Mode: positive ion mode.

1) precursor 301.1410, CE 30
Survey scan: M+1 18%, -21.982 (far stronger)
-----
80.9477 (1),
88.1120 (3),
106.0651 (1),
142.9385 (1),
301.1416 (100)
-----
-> Ion formula C16H22NaO4+; adduct and structure open. This ion alone may not settle the call. tR 736 s.

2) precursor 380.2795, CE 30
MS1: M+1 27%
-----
85.1012 (13) <C6H13+>,
102.1278 (100) <C6H16N+>
-----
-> Ion formula probably C22H38NO4+. Estimated probability 0.82. tR 739 s.

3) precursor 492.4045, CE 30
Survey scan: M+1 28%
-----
85.1012 (8) <C6H13+>,
102.1277 (100) <C6H16N+>
-----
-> Ion formula probably C30H54NO4+. Estimated probability 0.80. tR 735 s.

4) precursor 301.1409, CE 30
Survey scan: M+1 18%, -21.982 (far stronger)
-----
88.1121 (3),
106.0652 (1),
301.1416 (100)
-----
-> Ion formula C16H22NaO4+; adduct and structure open. This ion alone may not settle the call. tR 738 s.

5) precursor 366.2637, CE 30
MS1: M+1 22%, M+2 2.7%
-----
71.0855 (4),
88.1121 (100) <C5H14N+>
-----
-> Ion formula probably C21H36NO4+. Estimated probability 0.90. tR 741 s.

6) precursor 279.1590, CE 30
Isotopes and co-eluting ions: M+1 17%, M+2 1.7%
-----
149.0233 (100) <C8H5O3+>,
205.0862 (2)
-----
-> [M+H]+ of C16H22O4; a weak lead is Dibutyl phthalate, CCCCOC(=O)c1ccccc1C(=O)OCCCC or something close to it. Likely class: Benzene and substituted derivatives. Estimated probability 0.57. tR 740 s.
Ranked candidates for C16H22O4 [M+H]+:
  Dibutyl phthalate, CCCCOC(=O)c1ccccc1C(=O)OCCCC 0.44
  Diisobutyl phthalate, CC(C)COC(=O)c1ccccc1C(=O)OCC(C)C 0.06
  Octyl hydrogen phthalate, CCCCCCCCOC(=O)c1ccccc1C(=O)O 0.05
  other 0.45

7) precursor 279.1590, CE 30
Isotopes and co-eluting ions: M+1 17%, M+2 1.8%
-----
149.0233 (100) <C8H5O3+>,
205.0857 (3)
-----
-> C16H23O4+; most likely C16H22O4 as [M+H]+. No structure assigned. Estimated probability 0.72. tR 738 s.
Ranked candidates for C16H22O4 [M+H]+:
  Dibutyl phthalate, CCCCOC(=O)c1ccccc1C(=O)OCCCC 0.38
  Diisobutyl phthalate, CC(C)COC(=O)c1ccccc1C(=O)OCC(C)C 0.08
  Octyl hydrogen phthalate, CCCCCCCCOC(=O)c1ccccc1C(=O)O 0.06
  other 0.48

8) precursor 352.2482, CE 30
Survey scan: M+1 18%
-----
74.0964 (100) <C4H12N+>,
216.9708 (4)
-----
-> Ion formula probably C20H34NO4+. Estimated probability 0.83. tR 739 s.

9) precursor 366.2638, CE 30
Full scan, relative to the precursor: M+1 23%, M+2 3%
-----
71.0856 (5) <C5H11+>,
88.1121 (100) <C5H14N+>
-----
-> Ion formula probably C21H36NO4+. Estimated probability 0.74. tR 738 s.

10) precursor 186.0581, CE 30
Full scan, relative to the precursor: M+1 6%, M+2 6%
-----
93.0572 (1) <C6H7N+•>,
106.0651 (6) <C7H8N+>,
168.0475 (2) <C8H10NOS+>,
186.0580 (100) <precursor>
-----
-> Ion formula probably C8H12NO2S+. The call may need more than this one scan. Estimated probability 0.82. tR 738 s.

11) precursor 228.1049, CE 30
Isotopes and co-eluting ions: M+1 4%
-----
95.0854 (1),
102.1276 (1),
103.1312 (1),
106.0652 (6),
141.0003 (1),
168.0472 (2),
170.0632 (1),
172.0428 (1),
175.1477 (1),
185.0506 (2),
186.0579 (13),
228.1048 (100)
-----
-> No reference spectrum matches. Formula candidates: C11H18NO2S+ (score 0.74, explains 88%). If right, neutral C11H17NO2S, [M+H]+. Assuming C11H18NO2S+: fragment formulas: 186.0579 C8H12NO2S+, 172.0428 C7H10NO2S+, 170.0632 C8H12NOS+, 168.0472 C8H10NOS+, 141.0003 C6H5O2S+, 106.0652 C7H8N+, 95.0854 C7H11+. Neutral losses: C3H6 to 186.0579. tR 737 s.

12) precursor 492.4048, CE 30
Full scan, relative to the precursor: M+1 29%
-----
85.1011 (8) <C6H13+>,
88.1119 (2),
102.1277 (100) <C6H16N+>
-----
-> Ion formula probably C30H54NO4+. Estimated probability 0.78. tR 737 s.

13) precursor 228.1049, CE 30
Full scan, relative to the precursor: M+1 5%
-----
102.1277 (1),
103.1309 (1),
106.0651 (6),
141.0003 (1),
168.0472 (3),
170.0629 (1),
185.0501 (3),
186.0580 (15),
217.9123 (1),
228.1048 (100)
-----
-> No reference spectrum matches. Formula candidates: C11H18NO2S+ (score 0.83, explains 88%). If right, neutral C11H17NO2S, [M+H]+. Assuming C11H18NO2S+: main product ions: 186.0580 C8H12NO2S+, 170.0629 C8H12NOS+, 168.0472 C8H10NOS+, 141.0003 C6H5O2S+, 106.0651 C7H8N+. Neutral losses: C3H6 to 186.0580. tR 739 s.

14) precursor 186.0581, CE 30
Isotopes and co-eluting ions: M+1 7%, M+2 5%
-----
93.0574 (1) <C6H7N+•>,
106.0651 (6) <C7H8N+>,
168.0476 (2) <C8H10NOS+>,
186.0580 (100) <precursor>
-----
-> Ion formula probably C8H12NO2S+. The call may need more than this one scan. Estimated probability 0.83. tR 736 s.

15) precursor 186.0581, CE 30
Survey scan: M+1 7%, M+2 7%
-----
93.0574 (1) <C6H7N+•>,
106.0651 (6) <C7H8N+>,
168.0475 (2) <C8H10NOS+>,
186.0580 (100) <precursor>
-----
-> Ion formula probably C8H12NO2S+. The call may need more than this one scan. Estimated probability 0.74. tR 741 s.

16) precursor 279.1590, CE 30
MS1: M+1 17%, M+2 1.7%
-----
149.0233 (100) <C8H5O3+>
-----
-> [M+H]+ of C16H22O4; a weak lead is Dibutyl phthalate, CCCCOC(=O)c1ccccc1C(=O)OCCCC or something close to it. Estimated probability 0.61. tR 735 s.
Ranked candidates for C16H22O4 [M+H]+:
  Dibutyl phthalate, CCCCOC(=O)c1ccccc1C(=O)OCCCC 0.44
  Diisobutyl phthalate, CC(C)COC(=O)c1ccccc1C(=O)OCC(C)C 0.06
  Octyl hydrogen phthalate, CCCCCCCCOC(=O)c1ccccc1C(=O)O 0.05
  other 0.45

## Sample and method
Species: Homo sapiens
MS platform: Thermo Q Exactive HF hybrid Orbitrap
Sample metadata: treatment: fatty acid supplementation; genotype: wild type; material: iPSC-derived cardiomyocytes; time: 12 days; mass range: lowmz; method: reversed phase C18, positive mode
Dataset: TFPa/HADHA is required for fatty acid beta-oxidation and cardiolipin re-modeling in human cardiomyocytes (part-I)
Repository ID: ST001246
